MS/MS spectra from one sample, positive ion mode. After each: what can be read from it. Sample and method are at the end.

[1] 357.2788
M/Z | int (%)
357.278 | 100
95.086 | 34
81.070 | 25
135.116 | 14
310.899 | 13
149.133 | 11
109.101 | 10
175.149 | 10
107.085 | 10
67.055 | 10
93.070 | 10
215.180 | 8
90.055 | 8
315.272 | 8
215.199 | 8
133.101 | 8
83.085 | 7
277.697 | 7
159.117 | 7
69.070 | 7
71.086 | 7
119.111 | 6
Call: Ion formula probably C24H37O2+. Estimated probability 0.80. It comes off at 493 s.

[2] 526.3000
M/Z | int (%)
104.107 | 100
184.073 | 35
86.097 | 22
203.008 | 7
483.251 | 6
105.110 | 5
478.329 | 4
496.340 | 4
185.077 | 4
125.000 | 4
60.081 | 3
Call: Fragments with one fitting formula: 104.107 C5H14NO+, 86.097 C5H12N+. No formula scored well. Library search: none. It comes off at 374 s.

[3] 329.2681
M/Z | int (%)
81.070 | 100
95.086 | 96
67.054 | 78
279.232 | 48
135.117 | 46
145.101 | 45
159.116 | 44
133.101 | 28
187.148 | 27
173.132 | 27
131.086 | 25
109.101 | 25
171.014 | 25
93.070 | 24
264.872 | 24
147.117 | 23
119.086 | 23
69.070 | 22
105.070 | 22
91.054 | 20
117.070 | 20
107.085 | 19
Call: C19H37O4+; most likely C19H36O4 as [M+H]+. No structure assigned. Estimated probability 0.80. It comes off at 404 s.

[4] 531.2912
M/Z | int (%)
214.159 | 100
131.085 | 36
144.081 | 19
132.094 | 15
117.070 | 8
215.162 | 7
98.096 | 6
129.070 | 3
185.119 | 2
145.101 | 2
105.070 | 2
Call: Fragments with one fitting formula: 144.081 C10H10N+, 131.085 C10H11+, 117.070 C9H9+, 98.096 C6H12N+. No formula scored well. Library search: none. It comes off at 325 s.

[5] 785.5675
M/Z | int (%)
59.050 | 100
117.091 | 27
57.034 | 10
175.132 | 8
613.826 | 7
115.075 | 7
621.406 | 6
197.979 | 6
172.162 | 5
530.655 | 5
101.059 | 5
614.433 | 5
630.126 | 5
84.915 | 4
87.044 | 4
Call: Fragments with one fitting formula: 117.091 C6H13O2+, 115.075 C6H11O2+, 59.050 C3H7O+, 57.034 C3H5O+. No formula scored well. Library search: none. It comes off at 594 s.

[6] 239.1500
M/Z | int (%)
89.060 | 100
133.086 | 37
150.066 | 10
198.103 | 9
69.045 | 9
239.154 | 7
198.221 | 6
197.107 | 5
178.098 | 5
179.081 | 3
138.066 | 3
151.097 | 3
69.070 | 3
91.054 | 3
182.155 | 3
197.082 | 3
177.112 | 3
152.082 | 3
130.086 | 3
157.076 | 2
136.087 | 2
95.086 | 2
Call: Fragments with one fitting formula: 133.086 C6H13O3+, 89.060 C4H9O2+, 69.045 C3H5N2+. No formula scored well. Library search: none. It comes off at 705 s.

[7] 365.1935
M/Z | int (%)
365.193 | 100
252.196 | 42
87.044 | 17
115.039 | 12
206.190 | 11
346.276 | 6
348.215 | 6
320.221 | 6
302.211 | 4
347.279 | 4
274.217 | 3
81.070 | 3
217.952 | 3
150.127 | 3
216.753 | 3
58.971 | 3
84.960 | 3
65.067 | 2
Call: Fragments with one fitting formula: 150.127 C10H16N+, 115.039 C5H7O3+, 87.044 C4H7O2+, 81.070 C6H9+. No formula scored well. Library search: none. It comes off at 347 s.

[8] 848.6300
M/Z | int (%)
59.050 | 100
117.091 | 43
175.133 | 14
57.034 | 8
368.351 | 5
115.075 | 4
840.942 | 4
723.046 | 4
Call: Likely CC(O)COC(C)COC(C)COC(C)COC(C)COC(C)COC(C)COC(C)COC(C)COC(C)COC(C)COC(C)COC(C)COC(C)CO (C42H86O15, [M+NH4]+). Likely class: Organooxygen compounds. Estimated probability 0.80. It comes off at 392 s.
Ranked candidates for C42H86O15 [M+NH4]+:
- CC(O)COC(C)COC(C)COC(C)COC(C)COC(C)COC(C)COC(C)COC(C)COC(C)COC(C)COC(C)COC(C)COC(C)CO, p=80%
- other, p=20%

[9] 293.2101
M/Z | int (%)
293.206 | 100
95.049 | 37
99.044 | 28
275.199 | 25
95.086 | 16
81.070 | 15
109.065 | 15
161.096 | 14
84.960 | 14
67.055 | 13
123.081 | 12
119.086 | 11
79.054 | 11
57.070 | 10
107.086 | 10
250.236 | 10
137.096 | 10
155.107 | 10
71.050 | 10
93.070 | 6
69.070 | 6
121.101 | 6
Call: Losses from the precursor: H2O to 275.199. Fragments with one fitting formula: 109.065 C7H9O+, 99.044 C5H7O2+, 95.086 C7H11+, 95.049 C6H7O+, 81.070 C6H9+. No formula scored well. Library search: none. It comes off at 321 s.

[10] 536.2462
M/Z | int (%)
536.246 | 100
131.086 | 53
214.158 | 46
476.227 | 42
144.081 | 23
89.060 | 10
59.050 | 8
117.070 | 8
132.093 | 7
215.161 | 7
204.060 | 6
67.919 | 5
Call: Fragments with one fitting formula: 144.081 C10H10N+, 131.086 C10H11+, 117.070 C9H9+, 89.060 C4H9O2+, 59.050 C3H7O+. Ranked ion formulas (unconfirmed): C25H39NNaO10+ 0.53. Top candidate: [M+Na]+ of C25H39NO10. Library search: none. It comes off at 327 s.

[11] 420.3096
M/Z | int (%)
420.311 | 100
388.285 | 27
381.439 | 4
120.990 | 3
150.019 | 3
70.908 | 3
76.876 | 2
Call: Ion formula probably C25H42NO4+. Estimated probability 0.72. It comes off at 337 s.
Ranked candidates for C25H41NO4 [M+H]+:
- methyl 4-[(16-methoxy-16-oxohexadecyl)amino]benzoate, COC(=O)CCCCCCCCCCCCCCCNc1ccc(C(=O)OC)cc1, p=10%
- other, p=90%

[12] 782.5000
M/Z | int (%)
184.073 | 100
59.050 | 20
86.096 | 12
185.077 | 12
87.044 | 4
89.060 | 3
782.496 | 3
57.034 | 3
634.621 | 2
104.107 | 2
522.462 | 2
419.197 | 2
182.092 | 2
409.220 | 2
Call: Ion formula probably C42H73NO10P+. Estimated probability 0.56. It comes off at 529 s.

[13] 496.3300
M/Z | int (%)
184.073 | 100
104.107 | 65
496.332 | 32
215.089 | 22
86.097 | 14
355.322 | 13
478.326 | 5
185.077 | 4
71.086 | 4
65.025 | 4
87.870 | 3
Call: Fragments with one fitting formula: 104.107 C5H14NO+, 86.097 C5H12N+. Ranked ion formulas (unconfirmed): C24H50NO7S+ 0.19. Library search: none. It comes off at 430 s.

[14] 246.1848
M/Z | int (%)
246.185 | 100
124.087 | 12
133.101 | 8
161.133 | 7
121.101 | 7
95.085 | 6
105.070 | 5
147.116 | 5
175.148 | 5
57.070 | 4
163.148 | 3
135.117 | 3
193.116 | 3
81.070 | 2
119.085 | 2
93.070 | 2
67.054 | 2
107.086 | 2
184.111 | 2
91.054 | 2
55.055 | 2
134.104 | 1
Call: Fragment formulas: 161.133 C12H17+, 133.101 C10H13+. Ion formula probably C16H24NO+. Estimated probability 0.79. It comes off at 428 s.

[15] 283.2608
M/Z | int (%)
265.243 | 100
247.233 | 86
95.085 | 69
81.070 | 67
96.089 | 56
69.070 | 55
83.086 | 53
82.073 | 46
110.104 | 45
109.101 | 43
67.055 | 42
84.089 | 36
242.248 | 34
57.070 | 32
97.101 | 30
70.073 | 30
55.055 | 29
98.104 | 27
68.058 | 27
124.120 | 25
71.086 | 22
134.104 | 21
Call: Fragments with one fitting formula: 83.086 C6H11+, 81.070 C6H9+, 69.070 C5H9+, 67.055 C5H7+, 57.070 C4H9+. No formula scored well. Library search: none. It comes off at 438 s.

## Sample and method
Sample origin: Mus musculus
Instrument: Q Exactive
Study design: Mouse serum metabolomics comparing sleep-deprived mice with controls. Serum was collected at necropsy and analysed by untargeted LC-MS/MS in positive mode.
Sample metadata: strain: C57BL/6N; method: C18 reverse phase, positive mode, Q Exactive; treatment: control (no sleep deprivation); material: serum; health: healthy; extract: methanol-water (4:1)
Title: ONR Primary - plasma
MassIVE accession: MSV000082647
